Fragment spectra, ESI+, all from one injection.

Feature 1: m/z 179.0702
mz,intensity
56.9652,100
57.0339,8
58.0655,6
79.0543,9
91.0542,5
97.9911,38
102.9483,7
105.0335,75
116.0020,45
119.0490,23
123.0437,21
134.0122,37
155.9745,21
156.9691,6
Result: Losses from the precursor: C2H4O2 to 119.0490. Tentative composition C10H11O3+. This spectrum alone may not be enough to confirm it. Eluted at 166 s.

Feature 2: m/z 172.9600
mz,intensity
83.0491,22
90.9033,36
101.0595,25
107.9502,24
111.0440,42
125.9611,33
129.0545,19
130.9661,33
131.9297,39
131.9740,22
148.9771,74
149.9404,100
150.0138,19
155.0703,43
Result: Reads as inorganic or metal-containing ion. This scan alone may not settle the call. Confidence 0.78. Eluted at 167 s.

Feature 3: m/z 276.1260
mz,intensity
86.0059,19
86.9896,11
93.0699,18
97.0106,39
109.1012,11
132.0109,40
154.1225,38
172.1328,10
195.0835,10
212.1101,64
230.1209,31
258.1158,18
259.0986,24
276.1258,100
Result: Losses from the precursor: NH3 to 259.0986, H2O to 258.1158, CH2O2 to 230.1209, CH2O2 + H2O to 212.1101. [M+H]+ of C12H21NO4S; best candidate, uncertain: 2-(7-carboxyheptyl)-1,3-thiazolidine-4-carboxylic acid, O=C(O)CCCCCCCC1NC(C(=O)O)CS1. Likely class: Carboxylic acids and derivatives. Confidence 0.67. Eluted at 169 s.
Possible structures for C12H21NO4S [M+H]+ (probability): 2-(7-carboxyheptyl)-1,3-thiazolidine-4-carboxylic acid, O=C(O)CCCCCCCC1NC(C(=O)O)CS1 67%; not listed 33%

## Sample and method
Organism: Homo sapiens
Acquired on: Q Exactive
Preparation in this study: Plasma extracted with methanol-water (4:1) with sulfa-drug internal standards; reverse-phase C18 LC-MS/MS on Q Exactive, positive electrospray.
Sampling clock time: 11:15
Method: C18 positive mode Q Exactive
Clinical group: sleep deprivation
Material: blood plasma
Extract: methanol-water (4:1)
Time: Visit1
Project: ONR Primary - Human-Plasma
Tags: GNPS, metabolomics, sleep, humans
